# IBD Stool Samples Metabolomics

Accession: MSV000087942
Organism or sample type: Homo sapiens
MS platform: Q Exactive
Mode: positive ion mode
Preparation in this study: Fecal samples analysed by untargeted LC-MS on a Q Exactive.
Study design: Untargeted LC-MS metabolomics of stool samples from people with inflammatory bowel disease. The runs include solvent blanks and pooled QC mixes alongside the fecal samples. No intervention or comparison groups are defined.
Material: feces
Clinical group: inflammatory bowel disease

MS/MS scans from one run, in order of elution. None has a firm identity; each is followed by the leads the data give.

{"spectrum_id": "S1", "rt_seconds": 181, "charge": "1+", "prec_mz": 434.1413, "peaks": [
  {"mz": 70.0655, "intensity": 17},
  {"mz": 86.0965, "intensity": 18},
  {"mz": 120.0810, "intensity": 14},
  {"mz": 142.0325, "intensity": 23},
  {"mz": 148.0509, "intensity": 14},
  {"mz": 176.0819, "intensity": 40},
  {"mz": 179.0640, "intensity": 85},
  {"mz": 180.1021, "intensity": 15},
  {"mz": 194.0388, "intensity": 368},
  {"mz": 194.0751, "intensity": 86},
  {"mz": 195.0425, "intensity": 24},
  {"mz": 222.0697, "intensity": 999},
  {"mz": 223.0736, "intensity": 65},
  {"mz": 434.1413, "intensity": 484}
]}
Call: Unknown.

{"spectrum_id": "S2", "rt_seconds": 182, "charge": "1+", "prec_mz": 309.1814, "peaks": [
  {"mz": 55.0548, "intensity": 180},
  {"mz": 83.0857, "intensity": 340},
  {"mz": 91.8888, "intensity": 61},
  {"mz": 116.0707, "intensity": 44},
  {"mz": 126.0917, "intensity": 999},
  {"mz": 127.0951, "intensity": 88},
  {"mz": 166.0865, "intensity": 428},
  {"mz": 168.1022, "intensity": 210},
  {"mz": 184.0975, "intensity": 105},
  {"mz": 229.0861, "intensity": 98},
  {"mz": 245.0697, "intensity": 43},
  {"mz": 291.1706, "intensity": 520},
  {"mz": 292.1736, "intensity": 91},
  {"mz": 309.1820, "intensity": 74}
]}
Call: Ion formula probably C16H25N2O4+. A better scan would help confirm this. Estimated probability 0.84.
Annotated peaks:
- m/z 309.1820 C16H25N2O4+ precursor
- m/z 291.1706 C16H23N2O3+ loss of H2O
- m/z 184.0975 C9H14NO3+
- m/z 168.1022 C9H14NO2+
- m/z 166.0865 C9H12NO2+
- m/z 126.0917 C7H12NO+
- m/z 116.0707 C5H10NO2+
- m/z 83.0857 C6H11+
- m/z 55.0548 C4H7+

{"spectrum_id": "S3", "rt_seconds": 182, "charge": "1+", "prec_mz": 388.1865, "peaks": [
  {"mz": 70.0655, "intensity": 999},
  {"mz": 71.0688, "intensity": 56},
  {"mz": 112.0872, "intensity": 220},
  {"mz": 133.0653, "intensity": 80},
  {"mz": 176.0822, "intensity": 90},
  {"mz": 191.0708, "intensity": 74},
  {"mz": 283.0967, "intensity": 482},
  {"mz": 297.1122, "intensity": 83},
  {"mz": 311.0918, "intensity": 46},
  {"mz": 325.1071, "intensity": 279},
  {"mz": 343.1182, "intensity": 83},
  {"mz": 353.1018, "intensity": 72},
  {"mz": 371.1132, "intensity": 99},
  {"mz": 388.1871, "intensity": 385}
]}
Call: Low-mass fragments fit 112.0872 C5H10N3+, 70.0655 C4H8N+. Often a marker: 70.0655 (proline immonium); isomers are possible. Ranked ion formulas (unconfirmed): C20H26N3O5+ 0.16.

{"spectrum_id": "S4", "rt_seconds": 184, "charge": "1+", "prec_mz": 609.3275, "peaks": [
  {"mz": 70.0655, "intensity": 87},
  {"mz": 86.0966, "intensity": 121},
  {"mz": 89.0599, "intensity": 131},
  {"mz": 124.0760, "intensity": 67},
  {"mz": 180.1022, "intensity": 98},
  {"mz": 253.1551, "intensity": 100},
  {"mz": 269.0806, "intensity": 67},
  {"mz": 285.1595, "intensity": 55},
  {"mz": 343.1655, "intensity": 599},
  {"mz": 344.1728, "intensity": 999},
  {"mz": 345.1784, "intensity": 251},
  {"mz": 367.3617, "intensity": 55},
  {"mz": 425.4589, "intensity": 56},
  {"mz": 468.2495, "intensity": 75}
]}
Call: Ion formula probably C33H45N4O7+. Likely class: Tetrapyrroles and derivatives. Estimated probability 0.79.
Annotated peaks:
- m/z 468.2495 C26H34N3O5+
- m/z 344.1728 C19H24N2O4+•
- m/z 343.1655 C19H23N2O4+
- m/z 285.1595 C17H21N2O2+
- m/z 269.0806 C16H13O4+
- m/z 253.1551 C13H21N2O3+
- m/z 180.1022 C10H14NO2+
- m/z 124.0760 C7H10NO+
- m/z 86.0966 C5H12N+
- m/z 70.0655 C4H8N+

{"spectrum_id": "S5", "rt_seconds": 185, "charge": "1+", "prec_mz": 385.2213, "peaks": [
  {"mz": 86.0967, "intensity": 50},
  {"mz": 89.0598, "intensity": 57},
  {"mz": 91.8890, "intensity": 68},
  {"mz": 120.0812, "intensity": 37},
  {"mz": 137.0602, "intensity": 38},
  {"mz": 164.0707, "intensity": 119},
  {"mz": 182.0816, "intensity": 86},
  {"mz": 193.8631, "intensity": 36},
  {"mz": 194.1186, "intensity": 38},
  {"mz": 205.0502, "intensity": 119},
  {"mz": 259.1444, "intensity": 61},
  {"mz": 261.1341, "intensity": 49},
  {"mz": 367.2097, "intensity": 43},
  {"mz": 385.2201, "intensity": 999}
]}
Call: Low-mass fragments fit 137.0602 C8H9O2+, 120.0812 C8H10N+, 89.0598 C4H9O2+, 86.0967 C5H12N+. Often a marker: 120.0812 (phenylalanine immonium), 89.0598 (polyethylene glycol unit), 86.0967 (leucine or isoleucine immonium); isomers are possible.

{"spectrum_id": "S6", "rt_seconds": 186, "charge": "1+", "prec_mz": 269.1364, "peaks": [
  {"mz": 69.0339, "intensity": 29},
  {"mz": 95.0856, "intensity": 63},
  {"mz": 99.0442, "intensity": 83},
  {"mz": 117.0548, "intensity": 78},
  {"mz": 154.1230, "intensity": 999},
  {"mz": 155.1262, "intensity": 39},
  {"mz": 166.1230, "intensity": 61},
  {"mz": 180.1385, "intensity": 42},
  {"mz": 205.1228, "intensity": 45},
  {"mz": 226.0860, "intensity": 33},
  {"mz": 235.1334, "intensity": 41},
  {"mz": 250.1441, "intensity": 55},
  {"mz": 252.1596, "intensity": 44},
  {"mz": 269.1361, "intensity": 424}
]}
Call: Ion formula probably C12H22NaO5+. Another ion of the same compound would help confirm this. Much of the strong signal is not assigned to this ion.

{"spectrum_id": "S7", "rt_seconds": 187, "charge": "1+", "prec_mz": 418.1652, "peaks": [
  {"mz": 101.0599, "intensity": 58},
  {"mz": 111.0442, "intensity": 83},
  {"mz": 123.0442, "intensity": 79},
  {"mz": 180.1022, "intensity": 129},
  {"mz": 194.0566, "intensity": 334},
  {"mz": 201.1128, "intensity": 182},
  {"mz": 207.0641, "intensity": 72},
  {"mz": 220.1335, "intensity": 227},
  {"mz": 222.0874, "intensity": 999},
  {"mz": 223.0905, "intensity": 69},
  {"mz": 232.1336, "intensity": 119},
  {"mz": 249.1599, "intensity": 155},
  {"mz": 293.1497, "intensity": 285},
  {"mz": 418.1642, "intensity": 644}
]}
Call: Low-mass fragments fit 123.0442 C7H7O2+, 111.0442 C6H7O2+, 101.0599 C5H9O2+. Ranked ion formulas (unconfirmed): C17H28N3O7S+ 0.26.

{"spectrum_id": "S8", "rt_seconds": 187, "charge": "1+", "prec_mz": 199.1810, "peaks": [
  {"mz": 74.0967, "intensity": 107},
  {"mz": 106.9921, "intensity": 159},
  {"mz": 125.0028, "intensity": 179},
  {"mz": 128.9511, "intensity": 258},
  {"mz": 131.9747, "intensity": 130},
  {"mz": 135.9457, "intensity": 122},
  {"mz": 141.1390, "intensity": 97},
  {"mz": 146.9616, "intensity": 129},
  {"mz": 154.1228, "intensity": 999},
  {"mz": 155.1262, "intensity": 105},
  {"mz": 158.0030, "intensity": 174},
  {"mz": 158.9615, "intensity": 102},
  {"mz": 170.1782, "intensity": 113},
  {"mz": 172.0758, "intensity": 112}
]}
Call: Ion formula probably C11H23N2O+. The call may need more than this one scan. Much of the strong signal is not assigned to this ion.

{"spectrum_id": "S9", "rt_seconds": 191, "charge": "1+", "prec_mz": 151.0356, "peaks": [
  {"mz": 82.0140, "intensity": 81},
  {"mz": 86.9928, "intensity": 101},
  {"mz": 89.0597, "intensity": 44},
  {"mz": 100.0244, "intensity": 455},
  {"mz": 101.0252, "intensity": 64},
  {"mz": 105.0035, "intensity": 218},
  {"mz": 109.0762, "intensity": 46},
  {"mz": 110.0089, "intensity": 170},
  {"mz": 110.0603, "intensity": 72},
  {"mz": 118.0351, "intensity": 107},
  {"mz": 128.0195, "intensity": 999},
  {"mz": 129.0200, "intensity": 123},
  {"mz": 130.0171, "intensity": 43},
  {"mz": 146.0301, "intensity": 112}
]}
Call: Reads as magnesium adduct ion (MgC5H7N2O2+). Estimated probability 0.79.

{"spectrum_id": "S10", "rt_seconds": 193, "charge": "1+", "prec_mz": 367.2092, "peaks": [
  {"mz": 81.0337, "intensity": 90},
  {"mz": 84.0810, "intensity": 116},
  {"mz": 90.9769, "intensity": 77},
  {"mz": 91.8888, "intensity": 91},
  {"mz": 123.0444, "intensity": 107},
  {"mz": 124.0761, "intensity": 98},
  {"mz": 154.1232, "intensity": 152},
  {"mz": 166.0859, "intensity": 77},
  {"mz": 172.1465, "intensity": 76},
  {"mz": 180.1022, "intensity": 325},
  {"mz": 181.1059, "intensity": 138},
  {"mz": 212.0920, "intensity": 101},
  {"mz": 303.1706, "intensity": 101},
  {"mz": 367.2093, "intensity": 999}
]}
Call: Low-mass fragments fit 154.1232 C9H16NO+, 124.0761 C7H10NO+, 123.0444 C7H7O2+, 84.0810 C5H10N+, 81.0337 C5H5O+. Often a marker: 84.0810 (lysine or pipecolate immonium); isomers are possible.

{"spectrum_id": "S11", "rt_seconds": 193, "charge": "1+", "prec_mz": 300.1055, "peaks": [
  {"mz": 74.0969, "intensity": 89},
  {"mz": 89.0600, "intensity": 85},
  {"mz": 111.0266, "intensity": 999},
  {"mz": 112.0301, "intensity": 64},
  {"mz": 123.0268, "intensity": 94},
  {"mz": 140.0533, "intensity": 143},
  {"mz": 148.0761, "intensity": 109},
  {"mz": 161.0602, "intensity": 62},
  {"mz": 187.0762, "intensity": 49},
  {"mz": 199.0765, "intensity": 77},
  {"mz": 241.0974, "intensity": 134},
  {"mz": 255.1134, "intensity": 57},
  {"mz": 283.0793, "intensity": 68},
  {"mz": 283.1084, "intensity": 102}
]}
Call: Ion formula probably C17H18NO2S+. Estimated probability 0.55.
Annotated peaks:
- m/z 283.0793 C17H15O2S+ loss of NH3
- m/z 199.0765 C13H11O2+
- m/z 187.0762 C12H11O2+
- m/z 161.0602 C10H9O2+
- m/z 148.0761 C9H10NO+
- m/z 140.0533 C7H10NS+
- m/z 123.0268 C7H7S+
- m/z 111.0266 C6H7S+

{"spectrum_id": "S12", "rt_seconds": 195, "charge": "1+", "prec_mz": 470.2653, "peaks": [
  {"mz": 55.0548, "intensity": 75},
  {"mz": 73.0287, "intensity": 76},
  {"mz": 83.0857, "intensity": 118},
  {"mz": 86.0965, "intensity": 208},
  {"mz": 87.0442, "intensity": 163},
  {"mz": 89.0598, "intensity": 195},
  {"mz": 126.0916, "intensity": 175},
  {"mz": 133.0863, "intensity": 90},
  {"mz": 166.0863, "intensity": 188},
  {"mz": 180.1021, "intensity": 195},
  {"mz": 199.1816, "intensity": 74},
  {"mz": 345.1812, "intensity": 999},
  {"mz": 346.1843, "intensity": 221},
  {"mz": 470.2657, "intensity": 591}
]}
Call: Ion formula probably C26H36N3O5+. May be an in-source fragment. Estimated probability 0.73.
Annotated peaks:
- m/z 470.2657 C26H36N3O5+ precursor
- m/z 345.1812 C19H25N2O4+
- m/z 199.1816 C11H23N2O+
- m/z 180.1021 C10H14NO2+
- m/z 166.0863 C9H12NO2+
- m/z 126.0916 C7H12NO+
- m/z 87.0442 C4H7O2+
- m/z 86.0965 C5H12N+
- m/z 83.0857 C6H11+
- m/z 73.0287 C3H5O2+
- m/z 55.0548 C4H7+

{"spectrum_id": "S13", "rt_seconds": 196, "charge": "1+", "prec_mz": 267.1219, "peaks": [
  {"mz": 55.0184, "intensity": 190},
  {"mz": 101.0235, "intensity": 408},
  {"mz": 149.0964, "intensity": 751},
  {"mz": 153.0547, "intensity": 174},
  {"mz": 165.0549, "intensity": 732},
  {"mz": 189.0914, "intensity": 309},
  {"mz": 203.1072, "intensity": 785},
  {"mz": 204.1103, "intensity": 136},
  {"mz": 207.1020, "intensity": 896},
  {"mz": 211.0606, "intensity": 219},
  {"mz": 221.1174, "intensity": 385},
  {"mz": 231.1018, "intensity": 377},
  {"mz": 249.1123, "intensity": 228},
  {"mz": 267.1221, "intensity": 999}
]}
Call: Ion formula probably C14H19O5+. A better scan would help confirm this. Estimated probability 0.70.
Annotated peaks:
- m/z 267.1221 C14H19O5+ precursor
- m/z 249.1123 C14H17O4+ loss of H2O
- m/z 231.1018 C14H15O3+ loss of 2 H2O
- m/z 221.1174 C13H17O3+ loss of CH2O2
- m/z 211.0606 C10H11O5+ loss of C4H8
- m/z 207.1020 C12H15O3+ loss of C2H4O2
- m/z 203.1072 C13H15O2+ loss of CH2O2 + H2O
- m/z 189.0914 C12H13O2+ loss of C2H6O3
- m/z 165.0549 C9H9O3+
- m/z 153.0547 C8H9O3+
- m/z 149.0964 C10H13O+
- m/z 101.0235 C4H5O3+
- m/z 55.0184 C3H3O+

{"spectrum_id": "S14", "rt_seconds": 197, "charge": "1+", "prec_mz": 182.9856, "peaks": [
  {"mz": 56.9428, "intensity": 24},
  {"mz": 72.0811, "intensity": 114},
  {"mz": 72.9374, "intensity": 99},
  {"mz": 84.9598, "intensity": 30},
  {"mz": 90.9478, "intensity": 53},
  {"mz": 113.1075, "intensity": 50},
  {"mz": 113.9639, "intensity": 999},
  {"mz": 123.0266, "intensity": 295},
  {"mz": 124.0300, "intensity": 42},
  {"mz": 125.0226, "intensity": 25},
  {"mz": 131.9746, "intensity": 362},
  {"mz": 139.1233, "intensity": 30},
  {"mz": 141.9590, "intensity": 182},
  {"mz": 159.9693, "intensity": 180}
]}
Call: Likely inorganic or metal-containing ion. Estimated probability 0.80.

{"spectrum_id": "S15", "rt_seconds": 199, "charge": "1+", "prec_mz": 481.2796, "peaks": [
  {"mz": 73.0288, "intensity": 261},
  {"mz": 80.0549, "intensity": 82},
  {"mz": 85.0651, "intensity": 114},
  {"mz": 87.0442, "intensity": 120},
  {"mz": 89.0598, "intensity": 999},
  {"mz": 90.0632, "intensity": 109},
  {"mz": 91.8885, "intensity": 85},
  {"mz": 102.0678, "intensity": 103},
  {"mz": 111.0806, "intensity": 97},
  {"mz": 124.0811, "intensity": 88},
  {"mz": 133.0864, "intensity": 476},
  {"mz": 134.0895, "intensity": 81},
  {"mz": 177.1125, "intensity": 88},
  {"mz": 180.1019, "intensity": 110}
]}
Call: Ion formula probably C26H41O8+. A better scan would help confirm this. Estimated probability 0.71.
Annotated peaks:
- m/z 177.1125 C8H17O4+
- m/z 133.0864 C6H13O3+
- m/z 111.0806 C7H11O+
- m/z 89.0598 C4H9O2+
- m/z 87.0442 C4H7O2+
- m/z 85.0651 C5H9O+
- m/z 73.0288 C3H5O2+

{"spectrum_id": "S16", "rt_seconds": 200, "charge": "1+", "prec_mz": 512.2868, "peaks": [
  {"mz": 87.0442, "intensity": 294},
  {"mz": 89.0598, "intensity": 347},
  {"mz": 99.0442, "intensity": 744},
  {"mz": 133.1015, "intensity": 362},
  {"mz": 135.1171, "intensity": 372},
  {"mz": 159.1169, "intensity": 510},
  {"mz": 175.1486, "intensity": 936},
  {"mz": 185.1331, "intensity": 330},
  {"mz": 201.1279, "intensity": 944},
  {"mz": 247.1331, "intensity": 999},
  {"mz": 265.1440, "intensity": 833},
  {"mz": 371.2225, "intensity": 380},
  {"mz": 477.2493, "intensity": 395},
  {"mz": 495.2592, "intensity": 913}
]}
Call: Ion formula probably C26H42NO9+. The call may need more than this one scan. Estimated probability 0.55.
Annotated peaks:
- m/z 495.2592 C26H39O9+ loss of NH3
- m/z 477.2493 C26H37O8+ loss of H2O + NH3
- m/z 371.2225 C23H31O4+
- m/z 265.1440 C15H21O4+
- m/z 247.1331 C15H19O3+
- m/z 201.1279 C14H17O+
- m/z 185.1331 C14H17+
- m/z 175.1486 C13H19+
- m/z 159.1169 C12H15+
- m/z 135.1171 C10H15+
- m/z 133.1015 C10H13+
- m/z 99.0442 C5H7O2+
- m/z 89.0598 C4H9O2+
- m/z 87.0442 C4H7O2+

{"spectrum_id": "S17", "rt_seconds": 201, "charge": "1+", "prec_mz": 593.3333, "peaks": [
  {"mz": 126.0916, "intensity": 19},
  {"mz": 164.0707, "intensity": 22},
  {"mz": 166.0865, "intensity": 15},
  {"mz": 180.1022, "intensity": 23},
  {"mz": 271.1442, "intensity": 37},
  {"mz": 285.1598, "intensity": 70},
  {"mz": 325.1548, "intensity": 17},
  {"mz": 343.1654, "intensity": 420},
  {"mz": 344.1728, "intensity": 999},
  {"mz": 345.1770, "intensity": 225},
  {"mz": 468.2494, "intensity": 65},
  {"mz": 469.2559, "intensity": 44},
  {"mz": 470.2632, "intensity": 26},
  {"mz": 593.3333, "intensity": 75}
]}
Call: C33H45N4O6+; most likely C33H44N4O6 as [M+H]+. No structure assigned. Likely class: Tetrapyrroles and derivatives. Estimated probability 0.74.
Ranked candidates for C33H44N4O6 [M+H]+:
- CCC1=C(C)C(Cc2[nH]c(C=C3N=C(CC4NC(=O)C(C)C4CC)C(C)=C3CCC(=O)O)c(CCC(=O)O)c2C)NC1=O (in silico) 0.16
- something else 0.84
Annotated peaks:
- m/z 593.3333 C33H45N4O6+ precursor
- m/z 468.2494 C26H34N3O5+
- m/z 344.1728 C19H24N2O4+•
- m/z 343.1654 C19H23N2O4+
- m/z 285.1598 C17H21N2O2+

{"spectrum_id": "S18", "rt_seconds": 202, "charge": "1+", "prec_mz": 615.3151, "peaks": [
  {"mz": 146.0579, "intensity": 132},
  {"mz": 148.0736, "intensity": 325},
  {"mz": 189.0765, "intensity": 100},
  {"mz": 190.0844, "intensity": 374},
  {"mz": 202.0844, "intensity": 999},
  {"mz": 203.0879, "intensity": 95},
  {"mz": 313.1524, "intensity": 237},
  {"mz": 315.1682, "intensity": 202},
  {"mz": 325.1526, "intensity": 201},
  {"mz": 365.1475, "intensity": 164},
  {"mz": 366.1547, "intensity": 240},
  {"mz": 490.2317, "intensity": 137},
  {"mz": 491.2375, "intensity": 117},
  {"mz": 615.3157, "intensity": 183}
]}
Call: Tentatively Urobilinogen, CCC1=C(C)C(Cc2[nH]c(Cc3[nH]c(CC4NC(=O)C(C)=C4CC)c(C)c3CCC(=O)O)c(CCC(=O)O)c2C)NC1=O (C33H44N4O6, [M+Na]+). Likely class: Tetrapyrroles and derivatives. Estimated probability 0.64.
Ranked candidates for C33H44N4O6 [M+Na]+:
- Urobilinogen, CCC1=C(C)C(Cc2[nH]c(Cc3[nH]c(CC4NC(=O)C(C)=C4CC)c(C)c3CCC(=O)O)c(CCC(=O)O)c2C)NC1=O 0.64
- CCC1=C(C)C(Cc2[nH]c(Cc3[nH]c(CC4NC(=O)C(CC)=C4C)c(C)c3CCC(=O)O)c(CCC(=O)O)c2C)NC1=O 0.04
- something else 0.32
Annotated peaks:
- m/z 615.3157 C33H44N4NaO6+ precursor
- m/z 490.2317 C26H33N3NaO5+
- m/z 325.1526 C17H22N2NaO3+
- m/z 315.1682 C16H24N2NaO3+
- m/z 313.1524 C16H22N2NaO3+
- m/z 202.0844 C10H13NNaO2+
- m/z 190.0844 C9H13NNaO2+
- m/z 189.0765 C8H13O5+
- m/z 148.0736 C7H11NNaO+
- m/z 146.0579 C7H9NNaO+

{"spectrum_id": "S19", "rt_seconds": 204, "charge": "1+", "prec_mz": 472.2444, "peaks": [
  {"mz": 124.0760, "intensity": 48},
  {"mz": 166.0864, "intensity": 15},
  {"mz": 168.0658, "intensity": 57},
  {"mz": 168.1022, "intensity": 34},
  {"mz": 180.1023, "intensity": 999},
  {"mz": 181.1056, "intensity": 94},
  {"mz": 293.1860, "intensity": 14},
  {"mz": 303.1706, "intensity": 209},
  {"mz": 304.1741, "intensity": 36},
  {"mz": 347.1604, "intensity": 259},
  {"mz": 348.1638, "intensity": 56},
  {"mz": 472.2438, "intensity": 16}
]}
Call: Ion formula probably C25H34N3O6+. A better scan would help confirm this. Estimated probability 0.77.
Annotated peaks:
- m/z 472.2438 C25H34N3O6+ precursor
- m/z 347.1604 C18H23N2O5+
- m/z 303.1706 C17H23N2O3+
- m/z 180.1023 C10H14NO2+
- m/z 168.0658 C8H10NO3+
- m/z 124.0760 C7H10NO+

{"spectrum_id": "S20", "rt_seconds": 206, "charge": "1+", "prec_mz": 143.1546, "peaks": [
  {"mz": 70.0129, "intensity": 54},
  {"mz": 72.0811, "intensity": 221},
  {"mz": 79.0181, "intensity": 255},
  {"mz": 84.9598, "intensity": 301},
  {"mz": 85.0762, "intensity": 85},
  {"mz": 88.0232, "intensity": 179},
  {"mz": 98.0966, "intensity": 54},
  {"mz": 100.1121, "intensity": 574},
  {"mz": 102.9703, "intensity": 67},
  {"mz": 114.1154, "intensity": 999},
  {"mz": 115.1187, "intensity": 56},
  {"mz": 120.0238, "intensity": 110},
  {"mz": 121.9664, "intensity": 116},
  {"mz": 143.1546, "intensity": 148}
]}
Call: C8H19N2+; most likely C8H18N2 as [M+H]+. No structure assigned. Estimated probability 0.74.
Annotated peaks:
- m/z 143.1546 C8H19N2+ precursor
- m/z 100.1121 C6H14N+ loss of C2H5N
- m/z 98.0966 C6H12N+ loss of C2H7N
- m/z 85.0762 C4H9N2+ loss of C4H10
- m/z 72.0811 C4H10N+ loss of C4H9N

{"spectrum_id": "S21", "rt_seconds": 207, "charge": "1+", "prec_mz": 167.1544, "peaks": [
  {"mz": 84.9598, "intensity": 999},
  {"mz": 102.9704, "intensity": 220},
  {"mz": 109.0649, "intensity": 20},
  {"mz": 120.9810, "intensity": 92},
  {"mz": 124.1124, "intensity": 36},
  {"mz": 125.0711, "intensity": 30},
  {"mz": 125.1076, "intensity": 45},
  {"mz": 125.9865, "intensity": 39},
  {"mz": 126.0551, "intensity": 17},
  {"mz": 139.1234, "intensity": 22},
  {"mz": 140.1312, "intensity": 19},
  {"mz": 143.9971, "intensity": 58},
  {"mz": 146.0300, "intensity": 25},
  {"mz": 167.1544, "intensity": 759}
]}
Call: Ion formula probably C10H19N2+. The call may need more than this one scan. Much of the strong signal is not assigned to this ion.

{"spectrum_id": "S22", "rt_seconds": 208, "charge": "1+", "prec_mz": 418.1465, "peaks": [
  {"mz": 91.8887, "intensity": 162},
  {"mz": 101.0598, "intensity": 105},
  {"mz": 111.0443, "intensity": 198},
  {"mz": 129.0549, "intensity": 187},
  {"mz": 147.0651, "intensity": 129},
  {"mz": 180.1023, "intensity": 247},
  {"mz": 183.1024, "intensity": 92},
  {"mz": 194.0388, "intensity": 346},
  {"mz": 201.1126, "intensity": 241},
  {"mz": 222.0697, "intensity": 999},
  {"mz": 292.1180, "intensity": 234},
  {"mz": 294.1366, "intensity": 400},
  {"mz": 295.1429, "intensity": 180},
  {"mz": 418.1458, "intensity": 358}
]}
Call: Low-mass fragments fit 129.0549 C6H9O3+, 111.0443 C6H7O2+, 101.0598 C5H9O2+. Ranked ion formulas (unconfirmed): C17H28N3O5S2+ 0.09.

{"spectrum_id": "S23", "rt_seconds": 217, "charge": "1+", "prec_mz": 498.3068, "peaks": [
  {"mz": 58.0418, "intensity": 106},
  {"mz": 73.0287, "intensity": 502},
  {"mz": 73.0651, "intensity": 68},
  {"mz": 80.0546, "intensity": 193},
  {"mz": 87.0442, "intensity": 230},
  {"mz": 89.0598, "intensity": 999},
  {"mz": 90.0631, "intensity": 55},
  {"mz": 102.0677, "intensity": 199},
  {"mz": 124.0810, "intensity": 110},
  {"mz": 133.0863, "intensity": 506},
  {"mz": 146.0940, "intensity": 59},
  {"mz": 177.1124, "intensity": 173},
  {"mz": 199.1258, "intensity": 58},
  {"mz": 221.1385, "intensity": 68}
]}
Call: C26H44NO8+; most likely C26H40O8 as [M+NH4]+. No structure assigned. A better scan would help confirm this. Estimated probability 0.80.
Annotated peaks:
- m/z 221.1385 C10H21O5+
- m/z 177.1124 C8H17O4+
- m/z 133.0863 C6H13O3+
- m/z 89.0598 C4H9O2+
- m/z 87.0442 C4H7O2+
- m/z 73.0651 C4H9O+
- m/z 73.0287 C3H5O2+

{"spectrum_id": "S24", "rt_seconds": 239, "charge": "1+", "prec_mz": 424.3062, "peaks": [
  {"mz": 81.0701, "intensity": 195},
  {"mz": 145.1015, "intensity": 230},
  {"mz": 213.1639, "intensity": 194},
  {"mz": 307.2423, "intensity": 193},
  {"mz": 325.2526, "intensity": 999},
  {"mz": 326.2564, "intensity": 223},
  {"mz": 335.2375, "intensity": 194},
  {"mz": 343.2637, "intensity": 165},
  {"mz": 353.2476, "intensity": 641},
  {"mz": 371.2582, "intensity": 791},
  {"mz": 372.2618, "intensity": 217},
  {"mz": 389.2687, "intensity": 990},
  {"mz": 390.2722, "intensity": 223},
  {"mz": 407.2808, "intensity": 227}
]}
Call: Likely 3-alpha-7-beta-12-keto, CC(CCC(=O)O)C1CCC2C3C(O)CC4CC(O)CCC4(C)C3CC(=O)C12C or a close isomer (C24H38O5, [M+NH4]+). Likely class: Steroids and steroid derivatives. Estimated probability 0.81.
Ranked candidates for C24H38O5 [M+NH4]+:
- 3-alpha-7-beta-12-keto, CC(CCC(=O)O)C1CCC2C3C(O)CC4CC(O)CCC4(C)C3CC(=O)C12C 0.45
- CC(CCC(=O)O)C1CCC2C3C(=O)C(O)C4CC(O)CCC4(C)C3CCC12C 0.05
- 3alpha,12beta-Dihydroxy-11-oxo-5beta-cholan-24-oic Acid, CC(CCC(=O)O)C1CCC2C3CCC4CC(O)CCC4(C)C3C(=O)C(O)C12C 0.04
- CC(CCC(=O)O)C1CCC2C3OC(=O)CC4CC(O)CCC4(C)C3CCC12C 0.03
- CC(CCC(=O)O)C1CC(=O)C2C3CCC4CC(O)CCC4(C)C3CC(O)C12C 0.03
- something else 0.40
Annotated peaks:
- m/z 407.2808 C24H39O5+ loss of NH3
- m/z 389.2687 C24H37O4+ loss of H2O + NH3
- m/z 371.2582 C24H35O3+ loss of 2 H2O + NH3
- m/z 353.2476 C24H33O2+ loss of H9NO3
- m/z 343.2637 C23H35O2+ loss of CH7NO3
- m/z 335.2375 C24H31O+ loss of H11NO4
- m/z 325.2526 C23H33O+ loss of CH9NO4
- m/z 307.2423 C23H31+
- m/z 213.1639 C16H21+
- m/z 145.1015 C11H13+
- m/z 81.0701 C6H9+

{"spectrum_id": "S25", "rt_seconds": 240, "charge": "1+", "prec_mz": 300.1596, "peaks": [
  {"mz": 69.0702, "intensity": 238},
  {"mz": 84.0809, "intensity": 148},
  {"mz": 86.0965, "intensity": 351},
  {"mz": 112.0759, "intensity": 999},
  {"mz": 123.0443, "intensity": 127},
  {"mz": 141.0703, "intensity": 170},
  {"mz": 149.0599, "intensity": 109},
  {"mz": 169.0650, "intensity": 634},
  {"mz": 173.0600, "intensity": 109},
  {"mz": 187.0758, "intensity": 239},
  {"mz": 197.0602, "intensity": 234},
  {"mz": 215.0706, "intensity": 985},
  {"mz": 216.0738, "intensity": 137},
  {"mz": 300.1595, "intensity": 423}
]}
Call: Tentatively O=C(C=CC=CC=Cc1ccc(O)c(O)c1)N1CCCCC1 (C18H21NO3, [M+H]+). Estimated probability 0.56.
Ranked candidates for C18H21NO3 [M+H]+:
- O=C(C=CC=CC=Cc1ccc(O)c(O)c1)N1CCCCC1 0.56
- something else 0.44
Annotated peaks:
- m/z 300.1595 C18H22NO3+ precursor
- m/z 215.0706 C13H11O3+ loss of C5H11N
- m/z 197.0602 C13H9O2+
- m/z 187.0758 C12H11O2+
- m/z 173.0600 C11H9O2+
- m/z 169.0650 C12H9O+
- m/z 149.0599 C9H9O2+
- m/z 141.0703 C11H9+
- m/z 123.0443 C7H7O2+
- m/z 112.0759 C6H10NO+
- m/z 86.0965 C5H12N+
- m/z 84.0809 C5H10N+
- m/z 69.0702 C5H9+

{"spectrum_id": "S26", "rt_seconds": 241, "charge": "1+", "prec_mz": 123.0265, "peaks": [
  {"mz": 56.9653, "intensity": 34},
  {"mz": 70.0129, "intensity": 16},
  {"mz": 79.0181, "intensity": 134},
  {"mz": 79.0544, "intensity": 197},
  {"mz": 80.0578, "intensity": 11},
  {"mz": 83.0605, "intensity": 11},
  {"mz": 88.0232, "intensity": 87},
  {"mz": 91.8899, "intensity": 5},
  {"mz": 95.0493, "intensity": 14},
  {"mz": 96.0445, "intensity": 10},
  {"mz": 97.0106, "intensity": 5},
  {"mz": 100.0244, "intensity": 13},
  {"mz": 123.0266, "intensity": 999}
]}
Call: Not annotated.

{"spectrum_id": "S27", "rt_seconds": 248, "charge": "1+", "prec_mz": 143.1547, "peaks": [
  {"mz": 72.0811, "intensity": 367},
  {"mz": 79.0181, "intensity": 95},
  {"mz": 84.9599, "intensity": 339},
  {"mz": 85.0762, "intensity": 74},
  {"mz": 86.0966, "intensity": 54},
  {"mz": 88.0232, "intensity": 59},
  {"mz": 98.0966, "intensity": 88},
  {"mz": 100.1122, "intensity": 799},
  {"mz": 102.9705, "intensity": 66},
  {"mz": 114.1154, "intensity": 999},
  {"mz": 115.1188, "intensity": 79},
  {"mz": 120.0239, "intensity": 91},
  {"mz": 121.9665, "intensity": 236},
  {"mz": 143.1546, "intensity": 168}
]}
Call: C8H19N2+; most likely C8H18N2 as [M+H]+. No structure assigned. Estimated probability 0.74.
Annotated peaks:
- m/z 143.1546 C8H19N2+ precursor
- m/z 100.1122 C6H14N+ loss of C2H5N
- m/z 98.0966 C6H12N+ loss of C2H7N
- m/z 86.0966 C5H12N+ loss of C3H7N
- m/z 85.0762 C4H9N2+ loss of C4H10
- m/z 72.0811 C4H10N+ loss of C4H9N

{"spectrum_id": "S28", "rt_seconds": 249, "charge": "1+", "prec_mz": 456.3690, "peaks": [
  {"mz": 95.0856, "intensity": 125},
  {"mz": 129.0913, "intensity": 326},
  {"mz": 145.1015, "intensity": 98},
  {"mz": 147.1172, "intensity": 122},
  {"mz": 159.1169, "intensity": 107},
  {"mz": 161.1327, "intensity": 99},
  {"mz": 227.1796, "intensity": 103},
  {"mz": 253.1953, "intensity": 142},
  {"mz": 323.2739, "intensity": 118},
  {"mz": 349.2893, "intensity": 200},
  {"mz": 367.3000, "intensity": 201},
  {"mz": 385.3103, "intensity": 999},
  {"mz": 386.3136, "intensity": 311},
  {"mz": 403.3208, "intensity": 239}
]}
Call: Tentatively CC(O)C(O)CCC(C)C1CCC2C3C(O)CC4CC(O)CCC4(C)C3CC(O)C12C or a related isomer (C26H46O5, [M+NH4]+). Likely class: Steroids and steroid derivatives. Estimated probability 0.52.
Ranked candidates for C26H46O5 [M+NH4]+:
- CC(O)C(O)CCC(C)C1CCC2C3C(O)CC4CC(O)CCC4(C)C3CC(O)C12C 0.22
- CC(CCC(O)CCO)C1CCC2C3C(O)CC4CC(O)CCC4(C)C3CC(O)C12C 0.13
- something else 0.65
Annotated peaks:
- m/z 403.3208 C26H43O3+ loss of 2 H2O + NH3
- m/z 385.3103 C26H41O2+ loss of H9NO3
- m/z 367.3000 C26H39O+ loss of H11NO4
- m/z 323.2739 C24H35+
- m/z 227.1796 C17H23+
- m/z 161.1327 C12H17+
- m/z 159.1169 C12H15+
- m/z 147.1172 C11H15+
- m/z 145.1015 C11H13+
- m/z 129.0913 C7H13O2+
- m/z 95.0856 C7H11+

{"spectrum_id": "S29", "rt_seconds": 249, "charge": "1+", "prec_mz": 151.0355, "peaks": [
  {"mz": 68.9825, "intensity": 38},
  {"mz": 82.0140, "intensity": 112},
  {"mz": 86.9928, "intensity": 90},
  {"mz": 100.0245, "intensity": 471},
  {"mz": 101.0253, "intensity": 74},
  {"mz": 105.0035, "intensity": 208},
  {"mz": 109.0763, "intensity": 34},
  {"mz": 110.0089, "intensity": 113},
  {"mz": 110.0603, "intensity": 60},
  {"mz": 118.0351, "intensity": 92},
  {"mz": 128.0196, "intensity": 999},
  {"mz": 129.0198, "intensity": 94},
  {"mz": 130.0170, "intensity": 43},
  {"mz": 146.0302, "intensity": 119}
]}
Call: Reads as magnesium adduct ion (MgC5H7N2O2+). Estimated probability 0.79.
